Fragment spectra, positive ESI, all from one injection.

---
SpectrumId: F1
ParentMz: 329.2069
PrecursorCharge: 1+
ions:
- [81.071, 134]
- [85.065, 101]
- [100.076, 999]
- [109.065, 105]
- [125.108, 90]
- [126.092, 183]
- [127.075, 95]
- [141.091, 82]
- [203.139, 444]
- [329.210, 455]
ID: Tentative composition C16H29N2O5+. Estimated probability 0.79. It comes off at 147 s.
Annotated peaks: m/z 81.071 C6H9+; m/z 85.065 C5H9O+; m/z 100.076 C5H10NO+; m/z 109.065 C7H9O+; m/z 125.108 C7H13N2+; m/z 126.092 C7H12NO+; m/z 127.075 C7H11O2+; m/z 141.091 C8H13O2+ (C8H16N2O3 lost); m/z 203.139 C9H19N2O3+ (C7H10O2 lost); m/z 329.210 C16H29N2O5+ (precursor)

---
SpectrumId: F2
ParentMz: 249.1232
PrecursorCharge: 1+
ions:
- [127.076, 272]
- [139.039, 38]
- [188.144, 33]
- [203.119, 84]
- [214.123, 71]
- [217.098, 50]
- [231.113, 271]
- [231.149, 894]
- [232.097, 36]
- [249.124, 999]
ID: The ion is C13H17N2O3+. It comes off at 150 s.

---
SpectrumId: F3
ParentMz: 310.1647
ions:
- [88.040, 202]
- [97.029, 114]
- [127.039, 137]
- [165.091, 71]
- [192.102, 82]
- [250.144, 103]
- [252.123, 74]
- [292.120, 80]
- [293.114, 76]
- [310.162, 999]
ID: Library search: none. Ranked ion formulas (unconfirmed): C16H24NO5+, score 0.87. Assuming C16H24NO5+: fragment formulas: 250.144 C14H20NO3+, 192.102 C11H14NO2+, 165.091 C10H13O2+, 127.039 C6H7O3+, 97.029 C5H5O2+, 88.040 C3H6NO2+. Mass differences fit C2H4O2 to 250.144. It comes off at 147 s.

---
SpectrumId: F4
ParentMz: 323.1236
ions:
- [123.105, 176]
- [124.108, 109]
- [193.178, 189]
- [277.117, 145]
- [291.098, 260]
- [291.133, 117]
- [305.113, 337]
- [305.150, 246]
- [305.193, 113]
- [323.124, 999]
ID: Ion C15H19N2O6+, likely [M+H]+ of C15H18N2O6; structure open. This scan alone may not settle the call. Estimated probability 0.75. It comes off at 145 s.
Annotated peaks: m/z 291.098 C14H15N2O5+ (CH4O lost); m/z 323.124 C15H19N2O6+ (precursor)

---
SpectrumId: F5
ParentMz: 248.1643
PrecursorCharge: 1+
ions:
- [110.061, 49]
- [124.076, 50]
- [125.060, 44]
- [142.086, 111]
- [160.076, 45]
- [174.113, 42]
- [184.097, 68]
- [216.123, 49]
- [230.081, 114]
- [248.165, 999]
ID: Tentative composition C15H22NO2+. Estimated probability 0.89. It comes off at 149 s.
Annotated peaks: m/z 110.061 C6H8NO+ (C9H14O lost); m/z 124.076 C7H10NO+ (C8H12O lost); m/z 125.060 C7H9O2+ (C8H13N lost); m/z 142.086 C7H12NO2+ (C8H10 lost); m/z 160.076 C10H10NO+ (C5H12O lost); m/z 248.165 C15H22NO2+ (precursor)

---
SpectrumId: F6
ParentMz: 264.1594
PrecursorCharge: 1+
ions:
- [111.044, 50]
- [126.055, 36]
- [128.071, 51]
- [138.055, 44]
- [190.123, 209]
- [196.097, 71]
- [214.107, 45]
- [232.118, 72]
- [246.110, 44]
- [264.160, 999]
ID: Ion C15H22NO3+, likely [M+H]+ of C15H21NO3; structure open. Estimated probability 0.77. It comes off at 143 s.
Annotated peaks: m/z 111.044 C6H7O2+ (C9H15NO lost); m/z 126.055 C6H8NO2+ (C9H14O lost); m/z 128.071 C6H10NO2+ (C9H12O lost); m/z 138.055 C7H8NO2+ (C8H14O lost); m/z 190.123 C12H16NO+ (C3H6O2 lost); m/z 196.097 C10H14NO3+ (C5H8 lost); m/z 264.160 C15H22NO3+ (precursor)

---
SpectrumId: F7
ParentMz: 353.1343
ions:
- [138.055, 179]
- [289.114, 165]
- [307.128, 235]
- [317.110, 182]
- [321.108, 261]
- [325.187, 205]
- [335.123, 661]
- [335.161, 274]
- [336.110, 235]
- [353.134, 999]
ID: Tentative composition C16H21N2O7+. Estimated probability 0.63. It comes off at 157 s.
Annotated peaks: m/z 138.055 C7H8NO2+; m/z 321.108 C15H17N2O6+ (CH4O lost); m/z 336.110 C16H18NO7+ (NH3 lost); m/z 353.134 C16H21N2O7+ (precursor)

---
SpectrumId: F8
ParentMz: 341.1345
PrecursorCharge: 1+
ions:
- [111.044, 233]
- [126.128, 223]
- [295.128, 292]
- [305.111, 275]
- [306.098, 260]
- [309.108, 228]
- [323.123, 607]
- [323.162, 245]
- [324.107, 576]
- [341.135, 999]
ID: Tentative composition C15H21N2O7+. This scan alone may not settle the call. It comes off at 148 s.

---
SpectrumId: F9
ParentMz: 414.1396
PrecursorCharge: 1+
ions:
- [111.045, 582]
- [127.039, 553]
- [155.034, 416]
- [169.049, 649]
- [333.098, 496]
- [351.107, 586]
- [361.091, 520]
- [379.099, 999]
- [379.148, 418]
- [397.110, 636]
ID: Ion C18H24NO10+, likely [M+NH4]+ of C18H20O10; structure open. Estimated probability 0.86. It comes off at 154 s.
Annotated peaks: m/z 111.045 C6H7O2+; m/z 127.039 C6H7O3+; m/z 155.034 C7H7O4+; m/z 169.049 C8H9O4+; m/z 333.098 C17H17O7+ (CH7NO3 lost); m/z 351.107 C17H19O8+ (CH5NO2 lost)

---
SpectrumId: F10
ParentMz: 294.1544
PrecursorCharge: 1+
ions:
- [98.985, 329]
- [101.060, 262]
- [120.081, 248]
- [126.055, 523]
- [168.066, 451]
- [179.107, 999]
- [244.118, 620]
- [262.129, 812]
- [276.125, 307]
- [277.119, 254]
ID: Ion C12H24NO7+, likely [M+H]+ of C12H23NO7; structure open. Likely class: Organooxygen compounds. Estimated probability 0.85. It comes off at 152 s.
Annotated peaks: m/z 101.060 C5H9O2+ (C7H15NO5 lost); m/z 120.081 C8H10N+ (C4H14O7 lost); m/z 126.055 C6H8NO2+ (C6H16O5 lost); m/z 179.107 C11H15O2+ (CH9NO5 lost); m/z 244.118 C11H18NO5+ (CH6O2 lost); m/z 262.129 C11H20NO6+ (CH4O lost)

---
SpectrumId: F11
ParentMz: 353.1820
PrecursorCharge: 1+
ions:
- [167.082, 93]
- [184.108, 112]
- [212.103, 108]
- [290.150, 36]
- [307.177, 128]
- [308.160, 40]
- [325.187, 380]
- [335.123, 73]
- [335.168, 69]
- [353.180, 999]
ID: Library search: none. Ranked ion formulas (unconfirmed): C16H25N4O5+, score 0.89. Top candidate: [M+H]+ of C16H24N4O5. Assuming C16H25N4O5+: assigned ions: 325.187 C15H25N4O4+, 308.160 C15H22N3O4+, 307.177 C15H23N4O3+, 290.150 C15H20N3O3+, 212.103 C9H14N3O3+, 184.108 C8H14N3O2+, 167.082 C8H11N2O2+. Mass differences fit CO to 325.187, CH3NO to 308.160, CH2O2 to 307.177. It comes off at 152 s.

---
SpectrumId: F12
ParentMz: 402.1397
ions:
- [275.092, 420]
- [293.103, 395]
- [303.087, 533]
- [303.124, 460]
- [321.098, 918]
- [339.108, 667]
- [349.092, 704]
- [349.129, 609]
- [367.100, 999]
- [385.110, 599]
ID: The ion is C17H24NO10+. Estimated probability 0.99. It comes off at 152 s.
Annotated peaks: m/z 275.092 C15H15O5+ (C2H9NO5 lost); m/z 293.103 C15H17O6+ (C2H7NO4 lost); m/z 303.087 C16H15O6+ (CH9NO4 lost); m/z 321.098 C16H17O7+ (CH7NO3 lost); m/z 339.108 C16H19O8+ (CH5NO2 lost); m/z 349.092 C17H17O8+ (2 H2O + NH3 lost)

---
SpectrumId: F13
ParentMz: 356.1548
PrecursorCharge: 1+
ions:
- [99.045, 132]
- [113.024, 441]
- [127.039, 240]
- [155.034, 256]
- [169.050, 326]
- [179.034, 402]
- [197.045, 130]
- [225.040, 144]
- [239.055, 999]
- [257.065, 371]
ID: Ion C13H26NO10+, likely [M+NH4]+ of C13H22O10; structure open. Estimated probability 0.89. It comes off at 163 s.
Annotated peaks: m/z 99.045 C5H7O2+; m/z 113.024 C5H5O3+; m/z 127.039 C6H7O3+; m/z 155.034 C7H7O4+; m/z 169.050 C8H9O4+ (C5H17NO6 lost); m/z 179.034 C9H7O4+ (C4H19NO6 lost); m/z 225.040 C10H9O6+ (C3H17NO4 lost); m/z 239.055 C11H11O6+ (C2H15NO4 lost)

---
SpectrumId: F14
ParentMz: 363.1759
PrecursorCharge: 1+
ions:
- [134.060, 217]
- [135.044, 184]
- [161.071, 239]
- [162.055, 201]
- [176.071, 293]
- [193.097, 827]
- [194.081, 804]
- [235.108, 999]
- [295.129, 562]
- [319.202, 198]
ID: Ion C15H27N2O8+, likely [M+H]+ of C15H26N2O8; structure open. Estimated probability 0.86. It comes off at 153 s.
Chance of each structure for C15H26N2O8 [M+H]+: COC(=O)C1(OC)CC(O)C(NC(C)=O)C(C(NC(C)=O)C(C)O)O1 (in silico) (13%); something else (87%)
Annotated peaks: m/z 134.060 C8H8NO+; m/z 135.044 C8H7O2+; m/z 161.071 C9H9N2O+; m/z 162.055 C9H8NO2+; m/z 176.071 C10H10NO2+ (C5H17NO6 lost); m/z 193.097 C10H13N2O2+ (C5H14O6 lost); m/z 194.081 C10H12NO3+ (C5H15NO5 lost); m/z 235.108 C12H15N2O3+ (C3H12O5 lost); m/z 295.129 C14H19N2O5+ (CH8O3 lost)

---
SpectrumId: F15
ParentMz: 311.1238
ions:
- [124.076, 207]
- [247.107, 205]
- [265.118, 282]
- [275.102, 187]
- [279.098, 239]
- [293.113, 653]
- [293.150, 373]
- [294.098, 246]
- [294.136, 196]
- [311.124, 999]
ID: Ion C14H19N2O6+, likely [M+H]+ of C14H18N2O6; structure open. Estimated probability 0.84. It comes off at 150 s.
Annotated peaks: m/z 124.076 C7H10NO+ (C7H9NO5 lost); m/z 265.118 C13H17N2O4+ (CH2O2 lost); m/z 279.098 C13H15N2O5+ (CH4O lost); m/z 293.113 C14H17N2O5+ (H2O lost); m/z 294.098 C14H16NO6+ (NH3 lost); m/z 311.124 C14H19N2O6+ (precursor)

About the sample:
Source given for the study: environmental samples
Instrument: Q Exactive
Preparation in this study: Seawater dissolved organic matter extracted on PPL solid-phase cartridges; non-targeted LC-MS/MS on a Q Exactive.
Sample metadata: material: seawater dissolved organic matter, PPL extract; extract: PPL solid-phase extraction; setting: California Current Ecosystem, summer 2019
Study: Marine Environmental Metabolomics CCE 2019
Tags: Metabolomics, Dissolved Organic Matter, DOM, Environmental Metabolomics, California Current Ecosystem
